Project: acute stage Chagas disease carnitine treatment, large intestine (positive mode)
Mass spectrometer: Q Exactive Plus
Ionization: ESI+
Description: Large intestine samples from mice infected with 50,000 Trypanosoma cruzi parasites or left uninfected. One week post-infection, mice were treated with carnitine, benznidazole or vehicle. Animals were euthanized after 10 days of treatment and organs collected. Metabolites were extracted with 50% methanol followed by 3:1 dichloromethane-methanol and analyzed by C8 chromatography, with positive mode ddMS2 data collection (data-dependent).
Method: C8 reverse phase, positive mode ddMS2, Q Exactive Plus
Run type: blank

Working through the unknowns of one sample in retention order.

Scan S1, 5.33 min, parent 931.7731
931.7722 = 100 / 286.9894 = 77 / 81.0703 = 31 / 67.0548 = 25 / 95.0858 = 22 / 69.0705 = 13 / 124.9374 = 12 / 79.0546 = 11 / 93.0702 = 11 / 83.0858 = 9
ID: Tentative composition C59H104NaO6+.
Assigned peaks: 95.0858 C7H11+; 93.0702 C7H9+; 83.0858 C6H11+; 81.0703 C6H9+; 79.0546 C6H7+; 69.0705 C5H9+; 67.0548 C5H7+

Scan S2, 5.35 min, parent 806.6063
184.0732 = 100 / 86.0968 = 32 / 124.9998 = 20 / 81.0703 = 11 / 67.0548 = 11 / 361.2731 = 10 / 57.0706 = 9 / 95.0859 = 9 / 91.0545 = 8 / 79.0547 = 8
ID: Tentative composition C47H85NO7P+.
Assigned peaks: 184.0732 C5H15NO4P+; 124.9998 C2H6O4P+; 95.0859 C7H11+; 91.0545 C7H7+; 86.0968 C5H12N+; 81.0703 C6H9+; 79.0547 C6H7+; 67.0548 C5H7+; 57.0706 C4H9+

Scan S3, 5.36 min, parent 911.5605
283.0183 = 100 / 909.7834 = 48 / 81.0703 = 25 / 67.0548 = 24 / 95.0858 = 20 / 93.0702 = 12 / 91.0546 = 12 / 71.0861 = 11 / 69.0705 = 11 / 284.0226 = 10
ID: Tentative composition C47H85NaO13P+.

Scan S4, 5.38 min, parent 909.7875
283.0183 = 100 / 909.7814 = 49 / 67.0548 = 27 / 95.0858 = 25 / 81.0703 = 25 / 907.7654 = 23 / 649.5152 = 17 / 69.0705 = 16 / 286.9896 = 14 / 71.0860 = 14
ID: Tentative composition C57H106NaO6+.
Assigned peaks: 909.7814 C57H106NaO6+ precursor; 95.0858 C7H11+; 81.0703 C6H9+; 71.0860 C5H11+; 69.0705 C5H9+; 67.0548 C5H7+

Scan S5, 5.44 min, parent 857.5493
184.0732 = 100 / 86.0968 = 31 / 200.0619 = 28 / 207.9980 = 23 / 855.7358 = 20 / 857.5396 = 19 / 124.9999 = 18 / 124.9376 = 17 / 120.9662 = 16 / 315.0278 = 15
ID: Small ions: 86.0968 C5H12N+.

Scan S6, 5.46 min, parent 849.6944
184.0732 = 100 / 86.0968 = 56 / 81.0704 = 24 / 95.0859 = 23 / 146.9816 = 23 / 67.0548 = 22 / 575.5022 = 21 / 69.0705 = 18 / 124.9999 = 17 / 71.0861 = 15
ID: Small ions: 95.0859 C7H11+, 86.0968 C5H12N+, 81.0704 C6H9+, 71.0861 C5H11+, 69.0705 C5H9+, 67.0548 C5H7+.

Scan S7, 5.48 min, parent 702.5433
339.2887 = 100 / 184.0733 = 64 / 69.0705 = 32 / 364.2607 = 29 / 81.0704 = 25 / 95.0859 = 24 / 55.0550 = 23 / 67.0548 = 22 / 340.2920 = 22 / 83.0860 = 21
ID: Ion formula C39H77NO7P+; adduct and structure open. Likely class: Glycerophospholipids.
Assigned peaks: 364.2607 C22H36O4+•; 184.0733 C5H15NO4P+; 95.0859 C7H11+; 83.0860 C6H11+; 81.0704 C6H9+; 69.0705 C5H9+; 67.0548 C5H7+; 55.0550 C4H7+

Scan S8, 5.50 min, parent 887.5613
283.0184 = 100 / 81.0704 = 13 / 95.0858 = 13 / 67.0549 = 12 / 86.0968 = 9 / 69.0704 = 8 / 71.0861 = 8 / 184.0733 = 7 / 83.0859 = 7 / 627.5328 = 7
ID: Tentative composition C45H85NaO13P+.

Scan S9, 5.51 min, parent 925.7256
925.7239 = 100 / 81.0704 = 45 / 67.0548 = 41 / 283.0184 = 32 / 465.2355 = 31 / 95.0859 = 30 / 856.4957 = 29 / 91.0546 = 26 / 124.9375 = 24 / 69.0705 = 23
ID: Small ions: 95.0859 C7H11+, 91.0546 C7H7+, 81.0704 C6H9+, 69.0705 C5H9+, 67.0548 C5H7+. Often a marker: 91.0546 (benzyl or tropylium); isomers are possible.

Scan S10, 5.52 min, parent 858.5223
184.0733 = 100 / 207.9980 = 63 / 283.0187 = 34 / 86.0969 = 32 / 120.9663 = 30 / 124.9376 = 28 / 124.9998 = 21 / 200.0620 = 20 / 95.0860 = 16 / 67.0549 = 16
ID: Small ions: 95.0860 C7H11+, 86.0969 C5H12N+, 67.0549 C5H7+.

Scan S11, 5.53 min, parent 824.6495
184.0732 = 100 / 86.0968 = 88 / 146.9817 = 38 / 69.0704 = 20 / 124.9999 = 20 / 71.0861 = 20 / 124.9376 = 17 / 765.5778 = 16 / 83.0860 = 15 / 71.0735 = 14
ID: C48H91NO7P+; most likely C48H90NO7P as [M+H]+. No structure assigned.
Assigned peaks: 184.0732 C5H15NO4P+; 124.9999 C2H6O4P+; 86.0968 C5H12N+; 83.0860 C6H11+; 71.0861 C5H11+; 69.0704 C5H9+

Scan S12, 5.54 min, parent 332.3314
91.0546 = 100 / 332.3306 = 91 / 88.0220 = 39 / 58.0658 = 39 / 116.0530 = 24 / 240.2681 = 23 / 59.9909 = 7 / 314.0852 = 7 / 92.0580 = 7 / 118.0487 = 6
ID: [M]+ of C23H42N; probably Benzyl-dimethyl-tetradecylammonium, CCCCCCCCCCCCCC[N+](C)(C)Cc1ccccc1 or a near isomer. Likely class: Benzene and substituted derivatives.
Assigned peaks: 332.3306 C23H42N+ precursor; 91.0546 C7H7+; 58.0658 C3H8N+
Candidates for C23H42N [M]+, with the chance of each: Benzyl-dimethyl-tetradecylammonium, CCCCCCCCCCCCCC[N+](C)(C)Cc1ccccc1, p=0.79; something else, p=0.21

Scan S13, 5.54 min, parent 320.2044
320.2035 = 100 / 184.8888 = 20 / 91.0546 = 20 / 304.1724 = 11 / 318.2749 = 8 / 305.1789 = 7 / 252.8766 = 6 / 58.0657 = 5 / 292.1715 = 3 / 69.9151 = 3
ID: Small ions: 91.0546 C7H7+, 58.0657 C3H8N+. Often a marker: 91.0546 (benzyl or tropylium); isomers are possible.

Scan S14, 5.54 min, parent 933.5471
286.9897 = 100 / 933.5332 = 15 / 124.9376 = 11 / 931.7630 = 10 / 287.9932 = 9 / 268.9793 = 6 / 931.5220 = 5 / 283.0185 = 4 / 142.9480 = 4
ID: Probably PI 40:6, C49H83O13P, as [M+Na]+. A better scan would help confirm this.

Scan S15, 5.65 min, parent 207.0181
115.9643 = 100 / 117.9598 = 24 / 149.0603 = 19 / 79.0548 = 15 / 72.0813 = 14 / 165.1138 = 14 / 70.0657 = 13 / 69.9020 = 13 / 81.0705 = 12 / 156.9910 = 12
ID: Reads as inorganic or metal-containing ion. A better scan would help confirm this.

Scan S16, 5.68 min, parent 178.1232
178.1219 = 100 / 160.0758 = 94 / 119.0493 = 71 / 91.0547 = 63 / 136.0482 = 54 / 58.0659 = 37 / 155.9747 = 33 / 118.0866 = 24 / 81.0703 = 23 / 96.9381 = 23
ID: Tentative composition C11H16NO+.

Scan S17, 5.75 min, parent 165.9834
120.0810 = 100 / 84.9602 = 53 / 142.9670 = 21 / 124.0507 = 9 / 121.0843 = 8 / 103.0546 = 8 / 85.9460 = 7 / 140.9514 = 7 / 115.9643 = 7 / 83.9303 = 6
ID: Unassigned.

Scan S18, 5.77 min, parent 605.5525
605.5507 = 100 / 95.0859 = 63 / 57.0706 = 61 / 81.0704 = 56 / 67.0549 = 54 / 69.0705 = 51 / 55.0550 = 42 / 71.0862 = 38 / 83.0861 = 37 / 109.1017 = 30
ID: Small ions: 109.1017 C8H13+, 95.0859 C7H11+, 83.0861 C6H11+, 81.0704 C6H9+, 71.0862 C5H11+, 69.0705 C5H9+, 67.0549 C5H7+.

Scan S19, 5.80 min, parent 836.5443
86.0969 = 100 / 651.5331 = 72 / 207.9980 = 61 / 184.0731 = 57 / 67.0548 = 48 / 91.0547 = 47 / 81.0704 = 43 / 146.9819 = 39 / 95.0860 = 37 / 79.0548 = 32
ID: A weak lead: PS 40:6, C46H78NO10P, [M+H]+.
Assigned peaks: 184.0731 C5H15NO4P+; 95.0860 C7H11+; 91.0547 C7H7+; 86.0969 C5H12N+; 81.0704 C6H9+; 79.0548 C6H7+; 67.0548 C5H7+

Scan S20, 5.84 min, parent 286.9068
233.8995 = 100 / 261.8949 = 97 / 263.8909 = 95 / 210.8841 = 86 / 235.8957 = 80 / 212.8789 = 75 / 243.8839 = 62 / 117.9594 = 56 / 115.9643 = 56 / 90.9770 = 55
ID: Reads as inorganic or metal-containing ion.

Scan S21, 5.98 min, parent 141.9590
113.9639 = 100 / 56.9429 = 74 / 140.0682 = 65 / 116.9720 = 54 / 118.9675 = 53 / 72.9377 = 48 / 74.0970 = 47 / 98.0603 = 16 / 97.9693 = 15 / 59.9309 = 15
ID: Reads as inorganic or metal-containing ion.

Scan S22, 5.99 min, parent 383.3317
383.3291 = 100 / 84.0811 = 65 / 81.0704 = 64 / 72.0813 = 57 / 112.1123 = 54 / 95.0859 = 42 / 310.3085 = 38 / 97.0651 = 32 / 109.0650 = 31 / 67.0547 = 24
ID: Small ions: 112.1123 C7H14N+, 109.0650 C7H9O+, 97.0651 C6H9O+, 95.0859 C7H11+, 84.0811 C5H10N+, 81.0704 C6H9+, 72.0813 C4H10N+, 67.0547 C5H7+. Often a marker: 84.0811 (lysine or pipecolate immonium); isomers are possible.

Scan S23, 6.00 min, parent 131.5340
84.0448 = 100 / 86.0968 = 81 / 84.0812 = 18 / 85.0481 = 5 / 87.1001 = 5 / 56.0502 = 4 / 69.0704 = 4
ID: Not annotated.

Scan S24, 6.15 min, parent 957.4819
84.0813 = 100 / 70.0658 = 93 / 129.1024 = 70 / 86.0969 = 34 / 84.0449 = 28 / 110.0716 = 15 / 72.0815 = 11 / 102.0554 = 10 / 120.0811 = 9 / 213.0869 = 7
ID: Small ions: 129.1024 C6H13N2O+, 120.0811 C8H10N+, 110.0716 C5H8N3+, 102.0554 C4H8NO2+, 86.0969 C5H12N+, 84.0813 C5H10N+, 84.0449 C4H6NO+, 72.0815 C4H10N+, 70.0658 C4H8N+. Often a marker: 110.0716 (histidine immonium), 86.0969 (leucine or isoleucine immonium), 84.0813 (lysine or pipecolate immonium); isomers are possible.

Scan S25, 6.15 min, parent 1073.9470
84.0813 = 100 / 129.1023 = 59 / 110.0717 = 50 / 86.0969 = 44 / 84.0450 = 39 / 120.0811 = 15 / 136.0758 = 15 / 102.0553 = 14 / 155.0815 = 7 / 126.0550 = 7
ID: Small ions: 155.0815 C7H11N2O2+, 136.0758 C8H10NO+, 129.1023 C6H13N2O+, 126.0550 C6H8NO2+, 120.0811 C8H10N+, 110.0717 C5H8N3+, 102.0553 C4H8NO2+, 86.0969 C5H12N+, 84.0813 C5H10N+, 84.0450 C4H6NO+. Often a marker: 120.0811 (phenylalanine immonium), 110.0717 (histidine immonium), 86.0969 (leucine or isoleucine immonium); isomers are possible.

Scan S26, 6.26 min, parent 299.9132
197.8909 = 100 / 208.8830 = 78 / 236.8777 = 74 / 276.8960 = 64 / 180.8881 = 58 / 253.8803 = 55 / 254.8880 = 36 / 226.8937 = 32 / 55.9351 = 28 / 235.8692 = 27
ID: Reads as inorganic or metal-containing ion.

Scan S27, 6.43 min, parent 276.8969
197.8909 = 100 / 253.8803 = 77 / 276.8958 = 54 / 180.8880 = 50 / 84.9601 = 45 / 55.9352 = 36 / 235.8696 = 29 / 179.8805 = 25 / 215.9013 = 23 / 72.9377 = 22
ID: Reads as inorganic or metal-containing ion.

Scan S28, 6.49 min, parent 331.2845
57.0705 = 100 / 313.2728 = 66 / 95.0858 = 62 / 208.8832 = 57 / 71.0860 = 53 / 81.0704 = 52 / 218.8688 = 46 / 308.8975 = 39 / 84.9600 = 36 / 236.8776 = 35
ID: A weak lead: MG 16:0, C19H38O4, [M+H]+.

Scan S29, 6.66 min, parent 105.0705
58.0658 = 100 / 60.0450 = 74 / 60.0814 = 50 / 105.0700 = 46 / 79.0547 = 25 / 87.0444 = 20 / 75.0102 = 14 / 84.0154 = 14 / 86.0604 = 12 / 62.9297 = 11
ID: Tentative composition C8H9+. May be an in-source fragment.

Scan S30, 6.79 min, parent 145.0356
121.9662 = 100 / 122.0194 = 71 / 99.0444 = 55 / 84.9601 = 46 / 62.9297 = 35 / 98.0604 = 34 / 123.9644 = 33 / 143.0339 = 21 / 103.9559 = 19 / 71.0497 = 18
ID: Small ions: 99.0444 C5H7O2+, 71.0497 C4H7O+.

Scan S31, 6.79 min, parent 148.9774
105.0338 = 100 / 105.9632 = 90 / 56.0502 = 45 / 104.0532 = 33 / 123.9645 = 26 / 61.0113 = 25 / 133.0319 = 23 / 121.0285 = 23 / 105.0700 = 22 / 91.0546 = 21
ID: Reads as inorganic or metal-containing ion. A better scan would help confirm this.

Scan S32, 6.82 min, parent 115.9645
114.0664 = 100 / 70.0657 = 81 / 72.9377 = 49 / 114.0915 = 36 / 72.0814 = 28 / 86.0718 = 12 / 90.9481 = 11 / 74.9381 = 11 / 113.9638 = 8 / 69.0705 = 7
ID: Reads as inorganic or metal-containing ion. A better scan would help confirm this.

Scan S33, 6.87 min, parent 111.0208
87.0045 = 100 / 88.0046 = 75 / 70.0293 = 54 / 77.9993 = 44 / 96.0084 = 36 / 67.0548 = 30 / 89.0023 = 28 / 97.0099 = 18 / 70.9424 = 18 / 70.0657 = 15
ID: Small ions: 96.0084 C4H2NO2+.

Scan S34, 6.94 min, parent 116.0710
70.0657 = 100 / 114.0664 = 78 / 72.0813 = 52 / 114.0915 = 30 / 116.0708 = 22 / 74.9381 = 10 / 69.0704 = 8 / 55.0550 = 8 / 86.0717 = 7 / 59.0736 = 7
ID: C5H10NO2+; most likely C5H9NO2 as [M+H]+. No structure assigned.
Assigned peaks: 116.0708 C5H10NO2+ precursor; 72.0813 C4H10N+ loss of CO2; 70.0657 C4H8N+ loss of CH2O2; 55.0550 C4H7+ loss of CH3NO2
Candidates for C5H9NO2 [M+H]+, with the chance of each: Proline, O=C(O)C1CCCN1, p=0.38; Allylglycine, C=CCC(N)C(=O)O, p=0.07; something else, p=0.55
